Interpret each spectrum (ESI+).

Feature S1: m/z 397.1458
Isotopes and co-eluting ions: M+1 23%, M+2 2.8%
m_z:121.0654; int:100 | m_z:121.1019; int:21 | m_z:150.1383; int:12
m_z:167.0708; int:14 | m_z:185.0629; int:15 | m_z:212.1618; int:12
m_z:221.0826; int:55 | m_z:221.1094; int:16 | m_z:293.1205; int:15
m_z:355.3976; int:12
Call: Tentative composition C17H26NaO9+. The call may need more than this one scan. Confidence 0.54. Retention 385 s. Energy setting: 15.
Possible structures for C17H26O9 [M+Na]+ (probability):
0.11 Dihydrosyringin, COc1cc(CCCO)cc(OC)c1OC1OC(CO)C(O)C(O)C1O
0.89 not listed

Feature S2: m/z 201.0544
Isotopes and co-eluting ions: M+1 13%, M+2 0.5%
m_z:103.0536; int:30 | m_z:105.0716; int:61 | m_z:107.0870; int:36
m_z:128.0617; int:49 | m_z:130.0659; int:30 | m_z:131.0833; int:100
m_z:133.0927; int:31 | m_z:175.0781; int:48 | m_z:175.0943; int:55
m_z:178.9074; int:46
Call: Tentative composition C12H9O3+. A better scan would help confirm this. Some main peaks are unassigned, so the spectrum may be mixed. Retention 386 s. Energy setting: 15.

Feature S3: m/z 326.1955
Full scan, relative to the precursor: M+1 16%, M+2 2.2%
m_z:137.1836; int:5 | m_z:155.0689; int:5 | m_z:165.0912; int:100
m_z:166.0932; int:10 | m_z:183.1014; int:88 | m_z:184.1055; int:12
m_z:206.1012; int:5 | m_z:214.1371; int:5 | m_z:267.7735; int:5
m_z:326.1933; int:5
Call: Tentative formulas, best first: C17H28NO5+, score 0.48. Retention 389 s. Energy setting: 15.

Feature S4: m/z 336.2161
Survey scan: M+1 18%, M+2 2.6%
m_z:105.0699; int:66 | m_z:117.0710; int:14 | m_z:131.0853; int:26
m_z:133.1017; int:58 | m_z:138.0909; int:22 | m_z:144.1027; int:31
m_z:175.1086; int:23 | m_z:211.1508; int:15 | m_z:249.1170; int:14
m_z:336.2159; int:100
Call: Fragments: 133.1017 C10H13+, 105.0699 C8H9+. Tentative composition C19H30NO4+. Retention 390 s. Energy setting: 15.

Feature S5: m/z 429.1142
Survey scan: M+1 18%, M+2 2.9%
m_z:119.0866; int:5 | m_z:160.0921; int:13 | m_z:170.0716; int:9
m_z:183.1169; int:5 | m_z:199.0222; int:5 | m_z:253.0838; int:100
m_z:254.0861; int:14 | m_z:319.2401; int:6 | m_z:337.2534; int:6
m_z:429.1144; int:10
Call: Neutral losses: C6H8O6 to 253.0838. Tentative composition C20H22NaO9+. A better scan would help confirm this. Confidence 0.79. Retention 391 s. Energy setting: 15.

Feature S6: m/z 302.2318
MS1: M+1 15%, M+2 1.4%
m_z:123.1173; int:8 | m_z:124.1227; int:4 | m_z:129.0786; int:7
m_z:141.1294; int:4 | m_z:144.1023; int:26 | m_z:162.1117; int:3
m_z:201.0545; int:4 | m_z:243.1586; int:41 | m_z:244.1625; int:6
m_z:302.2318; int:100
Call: Neutral losses: C3H9N to 243.1586. Likely the lipid CAR 9:0 (C16H31NO4, [M+H]+). Confidence 0.77. Retention 393 s. Energy setting: 15.

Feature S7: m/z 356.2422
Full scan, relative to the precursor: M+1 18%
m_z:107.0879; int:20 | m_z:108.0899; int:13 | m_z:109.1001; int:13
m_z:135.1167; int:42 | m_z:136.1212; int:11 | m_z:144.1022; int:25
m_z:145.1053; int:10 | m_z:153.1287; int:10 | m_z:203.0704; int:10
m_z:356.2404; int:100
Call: Tentative composition C19H34NO5+. Retention 393 s. Energy setting: 15.

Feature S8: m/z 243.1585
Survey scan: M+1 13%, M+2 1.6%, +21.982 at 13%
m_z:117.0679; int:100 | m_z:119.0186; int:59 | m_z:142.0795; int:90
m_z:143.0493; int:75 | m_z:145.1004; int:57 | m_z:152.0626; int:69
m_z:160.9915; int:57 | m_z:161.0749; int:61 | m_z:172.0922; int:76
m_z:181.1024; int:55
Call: Tentative composition C13H23O4+. May be an in-source fragment. Some main peaks are unassigned, so the spectrum may be mixed. Retention 394 s. Energy setting: 15.

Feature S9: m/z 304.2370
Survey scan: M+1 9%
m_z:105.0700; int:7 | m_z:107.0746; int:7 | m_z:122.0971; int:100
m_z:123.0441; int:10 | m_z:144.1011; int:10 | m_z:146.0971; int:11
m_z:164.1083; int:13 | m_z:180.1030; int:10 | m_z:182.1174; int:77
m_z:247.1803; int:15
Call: Small ions: 164.1083 C10H14NO+, 146.0971 C10H12N+, 122.0971 C8H12N+, 105.0700 C8H9+. Retention 395 s. Energy setting: 15.

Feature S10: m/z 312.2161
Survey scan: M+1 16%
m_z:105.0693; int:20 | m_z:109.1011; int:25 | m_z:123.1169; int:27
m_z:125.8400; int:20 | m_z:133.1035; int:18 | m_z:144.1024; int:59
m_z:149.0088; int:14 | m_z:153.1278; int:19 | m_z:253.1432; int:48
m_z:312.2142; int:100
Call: Neutral losses: C3H9N to 253.1432. Tentative composition C17H30NO4+. Likely class: Fatty Acyls. Confidence 0.83. Retention 396 s. Energy setting: 15.
Possible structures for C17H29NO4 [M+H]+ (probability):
0.13 CC(C)=CCCC(C)=CC(=O)OC(CC(=O)[O-])C[N+](C)(C)C
0.04 COCCN(CCC(=O)OC)C(=O)C1C(C=C(C)C)C1(C)C
0.83 not listed

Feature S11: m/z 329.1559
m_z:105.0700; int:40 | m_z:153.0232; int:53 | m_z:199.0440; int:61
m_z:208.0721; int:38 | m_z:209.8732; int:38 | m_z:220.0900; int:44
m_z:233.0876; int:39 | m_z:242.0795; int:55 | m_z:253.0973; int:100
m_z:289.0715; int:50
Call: Small ions: 105.0700 C8H9+. The spectrum may be mixed. Retention 399 s. Energy setting: 15.

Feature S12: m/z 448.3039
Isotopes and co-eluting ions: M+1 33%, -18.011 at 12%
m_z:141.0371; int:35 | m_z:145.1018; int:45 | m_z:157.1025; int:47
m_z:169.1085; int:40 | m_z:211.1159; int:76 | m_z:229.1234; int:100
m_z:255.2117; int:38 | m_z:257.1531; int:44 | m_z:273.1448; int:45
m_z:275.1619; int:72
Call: Tentative composition C26H42NO5+. Retention 400 s. Energy setting: 15.

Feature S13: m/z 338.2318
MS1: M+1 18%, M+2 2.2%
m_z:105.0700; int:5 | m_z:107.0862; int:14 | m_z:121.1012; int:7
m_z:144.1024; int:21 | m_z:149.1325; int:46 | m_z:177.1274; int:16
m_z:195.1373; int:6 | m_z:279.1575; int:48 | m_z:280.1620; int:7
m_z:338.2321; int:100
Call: Neutral losses: C3H9N to 279.1575. Likely the lipid CAR 12:3 (C19H31NO4, [M+H]+). Confidence 0.78. Retention 401 s. Energy setting: 15.

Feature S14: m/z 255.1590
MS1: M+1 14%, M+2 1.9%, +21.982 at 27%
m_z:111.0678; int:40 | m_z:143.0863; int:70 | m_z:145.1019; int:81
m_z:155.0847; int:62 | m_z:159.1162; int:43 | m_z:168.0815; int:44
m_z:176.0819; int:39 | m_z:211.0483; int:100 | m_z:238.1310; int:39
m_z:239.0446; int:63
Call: Tentative composition C14H23O4+. May be an in-source fragment. Some main peaks are unassigned, so the spectrum may be mixed. Retention 403 s. Energy setting: 15.

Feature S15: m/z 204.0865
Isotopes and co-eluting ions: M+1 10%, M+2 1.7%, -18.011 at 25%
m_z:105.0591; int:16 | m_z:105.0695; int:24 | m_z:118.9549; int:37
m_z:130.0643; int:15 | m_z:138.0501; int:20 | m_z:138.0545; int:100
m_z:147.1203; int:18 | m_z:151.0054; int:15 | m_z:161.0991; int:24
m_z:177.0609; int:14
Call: Composition C8H14NO5+; not identified further. A better scan would help confirm this. Some main peaks are unassigned, so the spectrum may be mixed. Retention 403 s. Energy setting: 15.

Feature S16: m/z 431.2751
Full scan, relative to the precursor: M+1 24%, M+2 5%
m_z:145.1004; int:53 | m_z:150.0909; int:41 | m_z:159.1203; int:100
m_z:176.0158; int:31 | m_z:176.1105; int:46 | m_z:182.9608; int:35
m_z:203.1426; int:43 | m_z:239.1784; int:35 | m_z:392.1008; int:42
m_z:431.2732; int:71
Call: Not annotated. Retention 407 s. Energy setting: 15.

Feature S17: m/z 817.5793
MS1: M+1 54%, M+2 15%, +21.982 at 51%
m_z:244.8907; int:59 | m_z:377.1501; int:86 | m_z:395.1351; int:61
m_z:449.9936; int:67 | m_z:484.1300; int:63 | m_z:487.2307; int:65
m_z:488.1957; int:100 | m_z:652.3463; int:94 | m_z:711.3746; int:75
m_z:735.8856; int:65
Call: Tentative composition C48H81O10+. A better scan would help confirm this. Some main peaks are unassigned, so the spectrum may be mixed. Retention 408 s. Energy setting: 15.

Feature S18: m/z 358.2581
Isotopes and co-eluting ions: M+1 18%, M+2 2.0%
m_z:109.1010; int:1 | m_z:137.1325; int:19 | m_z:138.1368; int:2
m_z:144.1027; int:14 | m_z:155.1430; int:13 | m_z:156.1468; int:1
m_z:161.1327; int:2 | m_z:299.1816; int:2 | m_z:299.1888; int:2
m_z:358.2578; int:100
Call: Fragment formulas: 155.1430 C10H19O+, 144.1027 C7H14NO2+, 137.1325 C10H17+. Likely formula C19H35NO5 ([M+H]+, ion C19H36NO5+). Confidence 0.86. Retention 409 s. Energy setting: 15.

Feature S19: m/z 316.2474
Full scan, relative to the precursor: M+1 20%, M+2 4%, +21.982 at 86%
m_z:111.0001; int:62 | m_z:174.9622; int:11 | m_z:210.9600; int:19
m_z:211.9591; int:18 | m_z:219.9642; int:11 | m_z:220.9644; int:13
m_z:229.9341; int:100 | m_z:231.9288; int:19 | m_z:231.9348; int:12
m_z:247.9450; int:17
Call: Tentative composition C17H34NO4+. Some main peaks are unassigned, so the spectrum may be mixed. Retention 410 s. Energy setting: 15.

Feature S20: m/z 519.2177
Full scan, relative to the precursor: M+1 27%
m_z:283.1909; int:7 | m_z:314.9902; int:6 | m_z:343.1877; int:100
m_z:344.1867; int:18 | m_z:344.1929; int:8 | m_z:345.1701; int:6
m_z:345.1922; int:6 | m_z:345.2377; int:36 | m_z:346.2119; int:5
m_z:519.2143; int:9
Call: Neutral losses: C6H8O6 to 343.1877. Likely formula C25H36O10 ([M+Na]+, ion C25H36NaO10+). A better scan would help confirm this. Confidence 0.87. Retention 411 s. Energy setting: 15.

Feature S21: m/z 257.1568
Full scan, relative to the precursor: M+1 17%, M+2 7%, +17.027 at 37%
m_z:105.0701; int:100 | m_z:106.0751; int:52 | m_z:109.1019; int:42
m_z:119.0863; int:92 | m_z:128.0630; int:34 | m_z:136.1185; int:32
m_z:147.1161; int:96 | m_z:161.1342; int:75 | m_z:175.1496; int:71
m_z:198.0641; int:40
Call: Small ions: 109.1019 C8H13+. Tentative formulas, best first: C14H25O2S+, score 0.40. Retention 412 s. Energy setting: 15.

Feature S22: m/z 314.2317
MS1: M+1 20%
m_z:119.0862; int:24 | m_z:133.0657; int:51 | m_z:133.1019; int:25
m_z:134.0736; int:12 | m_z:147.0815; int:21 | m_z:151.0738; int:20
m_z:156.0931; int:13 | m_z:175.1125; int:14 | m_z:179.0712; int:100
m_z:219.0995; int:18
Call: Tentative composition C17H32NO4+. A better scan would help confirm this. Some main peaks are unassigned, so the spectrum may be mixed. Retention 413 s. Energy setting: 15.

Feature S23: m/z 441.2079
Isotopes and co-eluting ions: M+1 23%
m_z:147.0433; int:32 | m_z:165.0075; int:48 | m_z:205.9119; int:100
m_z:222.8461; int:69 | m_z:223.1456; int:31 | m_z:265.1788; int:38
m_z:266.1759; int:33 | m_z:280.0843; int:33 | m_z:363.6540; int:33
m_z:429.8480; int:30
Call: Neutral losses: C6H8O6 to 265.1788. Composition C20H34NaO9+; not identified further. A better scan would help confirm this. Some main peaks are unassigned, so the spectrum may be mixed. Retention 415 s. Energy setting: 15.

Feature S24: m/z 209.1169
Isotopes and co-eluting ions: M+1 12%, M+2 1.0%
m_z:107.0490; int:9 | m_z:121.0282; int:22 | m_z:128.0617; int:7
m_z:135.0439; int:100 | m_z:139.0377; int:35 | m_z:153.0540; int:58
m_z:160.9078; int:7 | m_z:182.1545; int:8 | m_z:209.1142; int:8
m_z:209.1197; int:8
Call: Neutral losses: C4H8 to 153.0540. Assigned ions: 153.0540 C8H9O3+, 139.0377 C7H7O3+, 135.0439 C8H7O2+, 121.0282 C7H5O2+, 107.0490 C7H7O+. Likely formula C12H16O3 ([M+H]+, ion C12H17O3+). Confidence 0.82. Retention 418 s. Energy setting: 15.

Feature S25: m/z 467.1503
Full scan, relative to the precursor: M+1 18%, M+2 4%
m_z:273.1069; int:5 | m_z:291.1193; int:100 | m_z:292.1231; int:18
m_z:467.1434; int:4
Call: Neutral losses: C6H8O6 to 291.1193. Tentative composition C20H28NaO11+. Confidence 0.63. Retention 418 s. Energy setting: 15.

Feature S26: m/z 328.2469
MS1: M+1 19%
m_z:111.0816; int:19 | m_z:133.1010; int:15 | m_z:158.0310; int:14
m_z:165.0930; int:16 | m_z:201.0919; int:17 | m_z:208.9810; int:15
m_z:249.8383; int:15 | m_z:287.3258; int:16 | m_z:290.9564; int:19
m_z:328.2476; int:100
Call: Tentative composition C18H34NO4+. A better scan would help confirm this. Some main peaks are unassigned, so the spectrum may be mixed. Retention 421 s. Energy setting: 15.

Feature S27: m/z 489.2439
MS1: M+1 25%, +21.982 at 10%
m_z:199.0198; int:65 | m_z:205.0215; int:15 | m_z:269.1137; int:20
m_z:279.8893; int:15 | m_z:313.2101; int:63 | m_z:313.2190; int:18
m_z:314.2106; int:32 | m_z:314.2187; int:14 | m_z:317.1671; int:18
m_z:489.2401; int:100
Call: Neutral losses: C6H8O6 to 313.2101. Retention 422 s. Energy setting: 15.

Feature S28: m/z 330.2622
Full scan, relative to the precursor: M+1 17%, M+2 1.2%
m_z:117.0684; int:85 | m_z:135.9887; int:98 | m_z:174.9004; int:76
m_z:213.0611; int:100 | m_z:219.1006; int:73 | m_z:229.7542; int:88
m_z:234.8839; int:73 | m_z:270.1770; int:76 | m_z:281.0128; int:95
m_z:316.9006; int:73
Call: Tentative composition C18H36NO4+. A better scan would help confirm this. Some main peaks are unassigned, so the spectrum may be mixed. Retention 425 s. Energy setting: 15.

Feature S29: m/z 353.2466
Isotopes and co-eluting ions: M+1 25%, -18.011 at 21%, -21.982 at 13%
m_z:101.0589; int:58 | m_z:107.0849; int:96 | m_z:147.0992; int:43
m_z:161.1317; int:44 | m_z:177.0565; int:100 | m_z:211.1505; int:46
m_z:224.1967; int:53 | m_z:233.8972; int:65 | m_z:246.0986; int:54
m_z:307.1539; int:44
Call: Composition C24H33O2+; not identified further. A better scan would help confirm this. Some main peaks are unassigned, so the spectrum may be mixed. Retention 427 s. Energy setting: 15.

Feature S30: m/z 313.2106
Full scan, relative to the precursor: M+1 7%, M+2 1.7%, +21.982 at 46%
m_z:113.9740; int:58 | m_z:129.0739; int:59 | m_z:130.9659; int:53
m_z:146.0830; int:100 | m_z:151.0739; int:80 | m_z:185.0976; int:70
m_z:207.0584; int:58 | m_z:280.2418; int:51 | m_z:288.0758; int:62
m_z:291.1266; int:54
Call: Tentative composition C19H30NaO2+. May be an in-source fragment. Some main peaks are unassigned, so the spectrum may be mixed. Retention 428 s. Energy setting: 15.

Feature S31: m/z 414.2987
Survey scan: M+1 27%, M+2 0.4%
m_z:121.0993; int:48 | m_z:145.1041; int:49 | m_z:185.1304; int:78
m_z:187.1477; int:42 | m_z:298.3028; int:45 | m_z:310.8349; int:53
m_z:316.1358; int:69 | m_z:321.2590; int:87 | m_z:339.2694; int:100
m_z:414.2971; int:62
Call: Neutral losses: C2H5NO2 to 339.2694. Composition C26H40NO3+; not identified further. A better scan would help confirm this. Some main peaks are unassigned, so the spectrum may be mixed. Retention 429 s. Energy setting: 15.

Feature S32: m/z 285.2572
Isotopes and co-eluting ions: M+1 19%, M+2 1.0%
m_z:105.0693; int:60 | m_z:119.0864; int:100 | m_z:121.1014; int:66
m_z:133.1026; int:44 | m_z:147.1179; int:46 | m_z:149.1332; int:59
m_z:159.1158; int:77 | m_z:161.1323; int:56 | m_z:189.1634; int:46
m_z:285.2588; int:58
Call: Fragments: 159.1158 C12H15+, 121.1014 C9H13+, 119.0864 C9H11+, 105.0693 C8H9+. Tentative composition C21H33+. Confidence 0.60. Retention 430 s. Energy setting: 15.

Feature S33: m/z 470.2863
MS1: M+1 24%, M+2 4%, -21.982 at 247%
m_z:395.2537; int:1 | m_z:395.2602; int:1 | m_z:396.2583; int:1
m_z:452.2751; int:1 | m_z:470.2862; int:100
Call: Neutral losses: H2O to 452.2751, C2H5NO2 to 395.2537. Likely formula C26H41NO5 ([M+Na]+, ion C26H41NNaO5+). Likely class: Steroids and steroid derivatives. A better scan would help confirm this. Confidence 0.88. Retention 434 s. Energy setting: 15.
Possible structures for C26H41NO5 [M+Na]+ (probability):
0.10 CC(CCC(=O)NCC(=O)O)C1CCC2C3CCC4CC(=O)CCC4(C)C3CC(O)C12C (in silico)
0.03 7-oxo-glycolithocholate, CC(CCC(=O)NCC(=O)O)C1CCC2C3C(=O)CC4CC(O)CCC4(C)C3CCC12C
0.87 not listed

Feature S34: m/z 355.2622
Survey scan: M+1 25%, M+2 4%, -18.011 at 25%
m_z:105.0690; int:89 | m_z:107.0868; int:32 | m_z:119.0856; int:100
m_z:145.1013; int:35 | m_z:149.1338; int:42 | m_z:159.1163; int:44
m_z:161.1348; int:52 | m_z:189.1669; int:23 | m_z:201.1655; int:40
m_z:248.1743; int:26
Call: Tentative composition C24H35O2+. Confidence 0.63. Retention 436 s. Energy setting: 15.

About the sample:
Instrument: Waters SYNAPT G2-S
